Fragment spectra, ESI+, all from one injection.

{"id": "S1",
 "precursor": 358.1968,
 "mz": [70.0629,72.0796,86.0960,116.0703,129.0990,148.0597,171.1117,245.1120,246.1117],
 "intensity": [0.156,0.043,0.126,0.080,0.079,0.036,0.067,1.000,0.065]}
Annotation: [M+H]+ of C16H27N3O6; a weak lead is Ile-Pro-Glu, CCC(C)C(N)C(=O)N1CCCC1C(=O)NC(CCC(=O)O)C(=O)O or something close to it. Elutes at 1.0 min.
Ranked candidates for C16H27N3O6 [M+H]+: Ile-Pro-Glu, CCC(C)C(N)C(=O)N1CCCC1C(=O)NC(CCC(=O)O)C(=O)O (12%); Leu-Pro-Glu, CC(C)CC(N)C(=O)N1CCCC1C(=O)NC(CCC(=O)O)C(=O)O (10%); not listed (78%)
Fragment ions: 70.0629 C4H8N+; 72.0796 C4H10N+; 86.0960 C5H12N+; 116.0703 C5H10NO2+; 129.0990 C6H13N2O+; 171.1117 C8H15N2O2+ (loss of C8H13NO4); 246.1117 C14H16NO3+ (loss of C2H12N2O3)

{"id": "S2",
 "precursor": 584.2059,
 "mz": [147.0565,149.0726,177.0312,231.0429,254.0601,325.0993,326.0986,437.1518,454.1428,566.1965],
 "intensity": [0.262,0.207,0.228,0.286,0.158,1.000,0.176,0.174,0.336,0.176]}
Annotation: Tentative composition C21H38N5O10S2+. Elutes at 1.7 min.
Fragment ions: 147.0565 C5H11N2OS+; 149.0726 C5H13N2OS+

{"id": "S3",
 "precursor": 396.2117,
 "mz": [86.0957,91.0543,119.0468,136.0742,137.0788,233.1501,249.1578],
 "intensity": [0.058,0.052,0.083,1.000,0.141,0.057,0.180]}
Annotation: [M+H]+ of C19H29N3O6; a weak lead is Tyr-Leu-Thr, CC(C)CC(NC(=O)C(N)Cc1ccc(O)cc1)C(=O)NC(C(=O)O)C(C)O or something close to it. Elutes at 1.7 min.
Fragment ions: 86.0957 C5H12N+; 91.0543 C7H7+; 119.0468 C8H7O+; 136.0742 C8H10NO+; 233.1501 C15H21O2+ (loss of C4H9N3O4); 249.1578 C14H21N2O2+ (loss of C5H9NO4)

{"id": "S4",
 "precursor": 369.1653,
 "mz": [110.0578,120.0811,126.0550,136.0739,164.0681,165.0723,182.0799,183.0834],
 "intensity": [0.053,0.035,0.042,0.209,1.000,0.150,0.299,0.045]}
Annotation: Tentative formulas, best first: C17H25N2O7+ (score 0.15, explains 100%). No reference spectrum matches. Elutes at 2.2 min.

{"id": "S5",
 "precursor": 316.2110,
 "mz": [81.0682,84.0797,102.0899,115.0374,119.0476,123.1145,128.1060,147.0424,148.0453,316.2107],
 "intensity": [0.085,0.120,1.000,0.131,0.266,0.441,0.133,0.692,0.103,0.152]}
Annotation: Likely formula C16H29NO5 ([M+H]+, ion C16H30NO5+). Elutes at 2.7 min.
Ranked candidates for C16H29NO5 [M+H]+: COC(=O)CCC(=O)OCCN1C(C)(C)CC(O)CC1(C)C (11%); CC1(C)CC(OC(=O)CCCC(=O)O)CC(C)(C)N1CCO (in silico) (3%); COC(=O)CCC(=O)OC1CC(C)(C)N(CCO)C(C)(C)C1 (in silico) (3%); not listed (83%)
Fragment ions: 81.0682 C6H9+; 84.0797 C5H10N+; 102.0899 C5H12NO+; 115.0374 C5H7O3+; 119.0476 C8H7O+ (loss of C8H23NO4); 123.1145 C9H15+ (loss of C7H15NO5); 128.1060 C7H14NO+ (loss of C9H16O4); 147.0424 C9H7O2+ (loss of C7H23NO3); 316.2107 C16H30NO5+ precursor

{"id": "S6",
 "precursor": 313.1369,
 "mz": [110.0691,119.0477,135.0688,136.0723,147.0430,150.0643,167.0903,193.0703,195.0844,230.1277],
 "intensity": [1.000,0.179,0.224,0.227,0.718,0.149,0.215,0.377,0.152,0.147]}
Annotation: No confident formula. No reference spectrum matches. Elutes at 2.8 min.

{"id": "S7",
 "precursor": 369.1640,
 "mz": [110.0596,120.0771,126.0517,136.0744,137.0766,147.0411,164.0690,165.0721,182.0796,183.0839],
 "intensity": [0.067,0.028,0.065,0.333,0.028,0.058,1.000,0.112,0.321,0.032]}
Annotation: Tentative formulas, best first: C17H25N2O7+ (score 0.25, explains 96%). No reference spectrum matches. Elutes at 2.8 min.

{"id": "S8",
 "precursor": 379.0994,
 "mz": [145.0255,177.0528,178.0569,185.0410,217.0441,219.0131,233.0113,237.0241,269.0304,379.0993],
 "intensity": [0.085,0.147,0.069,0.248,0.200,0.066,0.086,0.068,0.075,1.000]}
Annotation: [M+Na]+ of C16H20O9; a weak lead is Feruloyl Hexoside, COc1cc(C=CC(=O)OC2OC(CO)C(O)C(O)C2O)ccc1O or something close to it. Elutes at 3.0 min.
Ranked candidates for C16H20O9 [M+Na]+: Feruloyl Hexoside, COc1cc(C=CC(=O)OC2OC(CO)C(O)C(O)C2O)ccc1O (51%); COc1cc(C=CC(=O)O)ccc1OC1OC(CO)C(O)C(O)C1O (4%); COc1cc(C=CC(=O)OC(C=O)C(O)C(O)C(O)CO)ccc1O (4%); not listed (41%)
Fragment ions: 177.0528 C10H9O3+; 217.0441 C10H10NaO4+ (loss of C6H10O5); 219.0131 C7H7O8+ (loss of C9H13NaO); 237.0241 C7H9O9+ (loss of C9H11Na); 379.0993 C16H20NaO9+ precursor

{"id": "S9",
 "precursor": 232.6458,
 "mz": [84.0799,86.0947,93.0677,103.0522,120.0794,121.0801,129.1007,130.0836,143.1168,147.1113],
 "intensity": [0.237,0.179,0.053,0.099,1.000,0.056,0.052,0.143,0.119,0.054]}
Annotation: No confident formula. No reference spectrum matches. Elutes at 3.1 min.

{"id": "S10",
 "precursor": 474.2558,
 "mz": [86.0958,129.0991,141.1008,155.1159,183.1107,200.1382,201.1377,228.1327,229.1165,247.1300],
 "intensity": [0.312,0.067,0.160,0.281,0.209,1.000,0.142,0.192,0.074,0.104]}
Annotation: [M+H]+ of C25H35N3O6, probably Di-dihydrocaffeoyl spermidine, O=C(CCc1ccc(O)c(O)c1)NCCCCNCCCNC(=O)CCc1ccc(O)c(O)c1. Class: Phenols. A better scan would help confirm this. Elutes at 3.2 min.
Ranked candidates for C25H35N3O6 [M+H]+: Di-dihydrocaffeoyl spermidine, O=C(CCc1ccc(O)c(O)c1)NCCCCNCCCNC(=O)CCc1ccc(O)c(O)c1 (73%); NCCCCN(CCCNC(=O)CCc1ccc(O)c(O)c1)C(=O)CCc1ccc(O)c(O)c1 (5%); NCCCNCCCCN(C(=O)CCc1ccc(O)c(O)c1)C(=O)CCc1ccc(O)c(O)c1 (3%); NCCCN(CCCCNC(=O)CCc1ccc(O)c(O)c1)C(=O)CCc1ccc(O)c(O)c1 (3%); not listed (16%)
Fragment ions: 86.0958 C5H12N+; 129.0991 C6H13N2O+; 141.1008 C7H13N2O+; 155.1159 C8H15N2O+; 183.1107 C9H15N2O2+; 200.1382 C9H18N3O2+; 201.1377 C13H17N2+; 228.1327 C10H18N3O3+; 229.1165 C10H17N2O4+; 247.1300 C15H19O3+

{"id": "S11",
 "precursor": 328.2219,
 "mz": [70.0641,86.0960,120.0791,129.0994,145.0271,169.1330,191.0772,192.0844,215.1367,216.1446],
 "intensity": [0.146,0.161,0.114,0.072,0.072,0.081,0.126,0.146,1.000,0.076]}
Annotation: [M+H]+ of C16H29N3O4; a weak lead is Ile-Pro-Val, CCC(C)C(N)C(=O)N1CCCC1C(=O)NC(C(=O)O)C(C)C or something close to it. Elutes at 3.2 min.
Ranked candidates for C16H29N3O4 [M+H]+: Leu-Pro-Val, CC(C)CC(N)C(=O)N1CCCC1C(=O)NC(C(=O)O)C(C)C (27%); Ile-Pro-Val, CCC(C)C(N)C(=O)N1CCCC1C(=O)NC(C(=O)O)C(C)C (23%); not listed (50%)
Fragment ions: 70.0641 C4H8N+; 86.0960 C5H12N+; 120.0791 C8H10N+; 129.0994 C6H13N2O+ (loss of C10H17NO3); 145.0271 C9H5O2+ (loss of C7H25N3O2); 169.1330 C9H17N2O+ (loss of C7H13NO3); 215.1367 C10H19N2O3+ (loss of C6H11NO)

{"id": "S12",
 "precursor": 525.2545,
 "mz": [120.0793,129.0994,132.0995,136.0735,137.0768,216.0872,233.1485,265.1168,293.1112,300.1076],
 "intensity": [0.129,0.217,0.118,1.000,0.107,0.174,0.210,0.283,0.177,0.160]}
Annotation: Likely formula C22H38N4O9 ([M+Na]+, ion C22H38N4NaO9+). This ion alone may not settle the call. Elutes at 3.3 min.
Fragment ions: 120.0793 C8H10N+; 129.0994 C6H13N2O+; 132.0995 C6H14NO2+

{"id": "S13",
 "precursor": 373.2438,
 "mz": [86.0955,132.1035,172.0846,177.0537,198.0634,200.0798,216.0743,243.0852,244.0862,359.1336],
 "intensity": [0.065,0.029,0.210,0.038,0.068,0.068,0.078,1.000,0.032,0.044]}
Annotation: Tentative composition C17H33N4O5+. A better scan would help confirm this. Elutes at 3.3 min.

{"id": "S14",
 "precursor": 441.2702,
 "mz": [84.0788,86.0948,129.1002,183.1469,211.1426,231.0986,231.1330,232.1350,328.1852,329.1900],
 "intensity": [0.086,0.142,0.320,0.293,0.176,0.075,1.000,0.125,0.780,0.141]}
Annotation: By mass alone: 86.0948 C5H12N+, 84.0788 C5H10N+. No confident formula. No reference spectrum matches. Elutes at 3.4 min.

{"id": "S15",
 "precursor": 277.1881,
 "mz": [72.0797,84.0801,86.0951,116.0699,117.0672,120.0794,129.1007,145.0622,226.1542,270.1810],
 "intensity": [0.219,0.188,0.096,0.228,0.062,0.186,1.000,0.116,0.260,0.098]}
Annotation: By mass alone: 116.0699 C5H10NO2+, 86.0951 C5H12N+, 84.0801 C5H10N+, 72.0797 C4H10N+. Commonly read as 84.0801 (lysine or pipecolate immonium), though other structures fit. Tentative formulas, best first: C16H25N2O2+ (score 0.46, explains 85%). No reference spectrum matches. Elutes at 3.4 min.

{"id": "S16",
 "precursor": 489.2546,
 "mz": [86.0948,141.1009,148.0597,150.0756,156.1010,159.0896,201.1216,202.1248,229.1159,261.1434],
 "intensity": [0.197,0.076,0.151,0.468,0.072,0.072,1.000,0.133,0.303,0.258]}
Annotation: By mass alone: 86.0948 C5H12N+. Commonly read as 86.0948 (leucine or isoleucine immonium), though other structures fit. No confident formula. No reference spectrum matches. Elutes at 3.4 min.

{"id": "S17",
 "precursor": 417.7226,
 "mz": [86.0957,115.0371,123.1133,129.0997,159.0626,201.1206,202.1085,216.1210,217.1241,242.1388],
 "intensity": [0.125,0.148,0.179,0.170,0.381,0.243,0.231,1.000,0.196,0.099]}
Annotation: By mass alone: 86.0957 C5H12N+. No confident formula. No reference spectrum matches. Elutes at 3.4 min.

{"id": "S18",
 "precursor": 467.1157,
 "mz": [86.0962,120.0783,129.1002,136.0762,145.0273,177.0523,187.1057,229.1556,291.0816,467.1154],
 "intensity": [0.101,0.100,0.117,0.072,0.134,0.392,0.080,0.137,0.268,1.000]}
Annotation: Precursor loses C6H8O6 to 291.0816. By mass alone: 86.0962 C5H12N+. Commonly read as 86.0962 (leucine or isoleucine immonium), though other structures fit. No confident formula. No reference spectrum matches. Elutes at 3.5 min.

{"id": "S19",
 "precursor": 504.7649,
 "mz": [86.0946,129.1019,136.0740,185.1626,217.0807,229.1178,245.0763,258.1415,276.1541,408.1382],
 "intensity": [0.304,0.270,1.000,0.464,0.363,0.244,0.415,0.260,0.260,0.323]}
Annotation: By mass alone: 86.0946 C5H12N+. Commonly read as 86.0946 (leucine or isoleucine immonium), though other structures fit. No confident formula. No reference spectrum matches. Elutes at 3.5 min.

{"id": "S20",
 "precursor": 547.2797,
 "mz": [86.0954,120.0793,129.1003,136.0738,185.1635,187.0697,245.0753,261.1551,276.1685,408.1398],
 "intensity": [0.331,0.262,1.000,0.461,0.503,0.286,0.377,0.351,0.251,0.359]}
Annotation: By mass alone: 86.0954 C5H12N+. Commonly read as 86.0954 (leucine or isoleucine immonium), though other structures fit. No confident formula. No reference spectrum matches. Elutes at 3.5 min.

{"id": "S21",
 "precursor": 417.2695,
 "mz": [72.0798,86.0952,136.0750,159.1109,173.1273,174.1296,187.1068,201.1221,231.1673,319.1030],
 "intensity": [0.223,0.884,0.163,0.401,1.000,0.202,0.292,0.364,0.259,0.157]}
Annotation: Likely formula C19H36N4O6 ([M+H]+, ion C19H37N4O6+). A better scan would help confirm this. Elutes at 3.5 min.
Ranked candidates for C19H36N4O6 [M+H]+: CC(C)CC(NC(=O)C(NC(=O)C(NC(=O)C(N)CO)C(C)C)C(C)C)C(=O)O (in silico) (7%); CCC(C)C(NC(=O)C(NC(=O)C(NC(=O)C(N)CO)C(C)C)C(C)C)C(=O)O (in silico) (3%); not listed (90%)
Fragment ions: 72.0798 C4H10N+; 86.0952 C5H12N+; 136.0750 C8H10NO+; 159.1109 C7H15N2O2+; 173.1273 C8H17N2O2+; 187.1068 C8H15N2O3+; 201.1221 C9H17N2O3+; 231.1673 C11H23N2O3+ (loss of C8H14N2O3)

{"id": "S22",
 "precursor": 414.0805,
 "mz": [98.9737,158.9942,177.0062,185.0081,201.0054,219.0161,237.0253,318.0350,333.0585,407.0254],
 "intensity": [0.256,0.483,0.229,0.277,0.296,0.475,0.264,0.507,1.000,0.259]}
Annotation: Likely metal adduct ion. Elutes at 3.5 min.

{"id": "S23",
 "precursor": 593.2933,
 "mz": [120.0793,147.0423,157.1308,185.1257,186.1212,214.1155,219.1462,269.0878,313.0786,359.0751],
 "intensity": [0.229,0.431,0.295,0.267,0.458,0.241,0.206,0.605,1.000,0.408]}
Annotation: Tentative composition C27H41N6O9+. A better scan would help confirm this. Elutes at 3.6 min.
Fragment ions: 120.0793 C8H10N+; 147.0423 C9H7O2+; 157.1308 C8H17N2O+; 185.1257 C9H17N2O2+; 186.1212 C8H16N3O2+; 214.1155 C9H16N3O3+; 219.1462 C13H19N2O+

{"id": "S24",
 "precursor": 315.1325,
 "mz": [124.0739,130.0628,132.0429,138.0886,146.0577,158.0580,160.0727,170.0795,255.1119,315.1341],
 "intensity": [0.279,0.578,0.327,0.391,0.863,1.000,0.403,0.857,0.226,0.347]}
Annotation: Likely formula C17H18N2O4 ([M+H]+, ion C17H19N2O4+). Elutes at 3.6 min.
Fragment ions: 124.0739 C7H10NO+ (loss of C10H9NO3); 130.0628 C9H8N+ (loss of C8H11NO4); 132.0429 C8H6NO+ (loss of C9H13NO3); 138.0886 C8H12NO+ (loss of C9H7NO3); 146.0577 C9H8NO+ (loss of C8H11NO3); 158.0580 C10H8NO+ (loss of C7H11NO3); 160.0727 C10H10NO+ (loss of C7H9NO3); 170.0795 C8H12NO3+ (loss of C9H7NO); 255.1119 C15H15N2O2+ (loss of C2H4O2); 315.1341 C17H19N2O4+ precursor

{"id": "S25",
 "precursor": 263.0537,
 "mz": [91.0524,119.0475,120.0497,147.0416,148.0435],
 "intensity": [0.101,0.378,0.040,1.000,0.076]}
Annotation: Likely formula C13H10O6 ([M+H]+, ion C13H11O6+). Elutes at 3.6 min.
Fragment ions: 91.0524 C7H7+ (loss of C6H4O6); 119.0475 C8H7O+ (loss of C5H4O5); 147.0416 C9H7O2+ (loss of C4H4O4)

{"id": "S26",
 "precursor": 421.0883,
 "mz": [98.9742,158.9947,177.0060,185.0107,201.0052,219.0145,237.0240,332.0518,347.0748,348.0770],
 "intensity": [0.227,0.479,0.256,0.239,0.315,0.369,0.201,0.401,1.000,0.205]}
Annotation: Tentative composition C21H18NaO8+. This ion alone may not settle the call. Elutes at 3.7 min.

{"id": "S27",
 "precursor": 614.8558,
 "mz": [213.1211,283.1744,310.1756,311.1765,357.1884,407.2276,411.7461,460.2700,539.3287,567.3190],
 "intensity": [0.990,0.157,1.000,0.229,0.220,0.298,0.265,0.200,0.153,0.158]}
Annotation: No confident formula. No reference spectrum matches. Elutes at 3.7 min.

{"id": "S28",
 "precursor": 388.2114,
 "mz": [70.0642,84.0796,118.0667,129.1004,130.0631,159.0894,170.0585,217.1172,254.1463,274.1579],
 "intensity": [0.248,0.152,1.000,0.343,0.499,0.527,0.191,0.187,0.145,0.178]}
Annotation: By mass alone: 84.0796 C5H10N+, 70.0642 C4H8N+. Commonly read as 84.0796 (lysine or pipecolate immonium), 70.0642 (proline immonium), though other structures fit. No confident formula. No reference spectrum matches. Elutes at 3.7 min.

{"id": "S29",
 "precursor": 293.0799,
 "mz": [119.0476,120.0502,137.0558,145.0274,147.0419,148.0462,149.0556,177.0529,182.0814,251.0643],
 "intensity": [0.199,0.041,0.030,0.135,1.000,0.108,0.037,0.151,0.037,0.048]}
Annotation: Tentative composition C18H13O4+. Elutes at 3.8 min.
Fragment ions: 119.0476 C8H7O+ (loss of C10H6O3); 145.0274 C9H5O2+ (loss of C9H8O2); 147.0419 C9H7O2+ (loss of C9H6O2); 177.0529 C10H9O3+ (loss of C8H4O)

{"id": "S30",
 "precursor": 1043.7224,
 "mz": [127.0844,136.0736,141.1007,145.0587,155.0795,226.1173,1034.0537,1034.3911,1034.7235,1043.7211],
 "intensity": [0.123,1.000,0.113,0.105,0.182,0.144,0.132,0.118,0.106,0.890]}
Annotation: No confident formula. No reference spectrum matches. Elutes at 3.8 min.

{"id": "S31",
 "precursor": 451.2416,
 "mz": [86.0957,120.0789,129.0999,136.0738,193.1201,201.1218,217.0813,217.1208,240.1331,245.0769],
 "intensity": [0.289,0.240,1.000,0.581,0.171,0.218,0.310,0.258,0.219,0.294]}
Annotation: By mass alone: 86.0957 C5H12N+. Commonly read as 86.0957 (leucine or isoleucine immonium), though other structures fit. Tentative formulas, best first: C23H35N2O7+ (score 0.09, explains 92%). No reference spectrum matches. Elutes at 3.8 min.

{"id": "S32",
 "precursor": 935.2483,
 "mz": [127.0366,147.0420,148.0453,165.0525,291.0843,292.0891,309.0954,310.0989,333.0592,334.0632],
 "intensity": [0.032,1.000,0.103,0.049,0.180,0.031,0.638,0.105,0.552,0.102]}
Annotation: [M+H]+ of C42H46O24; a weak lead is COc1c(O)cc2oc(-c3ccc(O)c(O)c3)c(OC3OC(COC4OC(CO)C(O)C(O)C4OC(=O)C=Cc4ccc(O)cc4)C(O)C(O)C3OC3OCC(O)(CO)C3O)c(=O)c2c1O or something close to it. Class: Flavonoids. Elutes at 3.8 min.
Ranked candidates for C42H46O24 [M+H]+: COc1c(O)cc2oc(-c3ccc(O)c(O)c3)c(OC3OC(COC4OC(CO)C(O)C(O)C4OC(=O)C=Cc4ccc(O)cc4)C(O)C(O)C3OC3OCC(O)(CO)C3O)c(=O)c2c1O (12%); not listed (88%)
Fragment ions: 147.0420 C9H7O2+; 165.0525 C9H9O3+; 291.0843 C15H15O6+; 309.0954 C15H17O7+

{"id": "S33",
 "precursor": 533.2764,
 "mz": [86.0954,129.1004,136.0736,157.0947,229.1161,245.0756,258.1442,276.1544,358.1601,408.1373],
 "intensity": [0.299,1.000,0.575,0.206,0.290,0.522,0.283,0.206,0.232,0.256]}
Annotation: By mass alone: 86.0954 C5H12N+. Commonly read as 86.0954 (leucine or isoleucine immonium), though other structures fit. No confident formula. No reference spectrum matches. Elutes at 3.8 min.

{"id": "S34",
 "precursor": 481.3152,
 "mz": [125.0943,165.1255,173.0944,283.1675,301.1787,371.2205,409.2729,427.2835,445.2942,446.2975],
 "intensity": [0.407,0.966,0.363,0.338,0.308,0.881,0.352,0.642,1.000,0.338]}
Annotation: [M+H]+ of C27H44O7, probably Ecdysterone, CC(C)(O)CCC(O)C(C)(O)C1CCC2(O)C3=CC(=O)C4CC(O)C(O)CC4(C)C3CCC12C. Class: Steroids and steroid derivatives. Elutes at 3.9 min.
Ranked candidates for C27H44O7 [M+H]+: Ecdysterone, CC(C)(O)CCC(O)C(C)(O)C1CCC2(O)C3=CC(=O)C4CC(O)C(O)CC4(C)C3CCC12C (75%); CC(C)(O)CCC(O)C(C)(O)C1CCC(=O)C23CC(=O)C4CC(O)C(O)CC4(C)C2CCC13C (3%); not listed (22%)
Fragment ions: 125.0943 C8H13O+; 165.1255 C11H17O+; 173.0944 C12H13O+; 409.2729 C27H37O3+ (loss of H8O4); 427.2835 C27H39O4+ (loss of 3 H2O); 445.2942 C27H41O5+ (loss of 2 H2O)

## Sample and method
Source given for the study: food metagenome
Mass spectrometer: maXis
Preparation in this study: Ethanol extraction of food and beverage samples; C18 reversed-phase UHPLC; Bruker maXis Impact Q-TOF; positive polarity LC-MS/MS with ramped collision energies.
Extract: ethanol
Method: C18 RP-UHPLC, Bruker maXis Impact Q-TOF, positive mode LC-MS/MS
Material: food and beverage
Title: Global Foodomics dataset 3500
Tags: food
MassIVE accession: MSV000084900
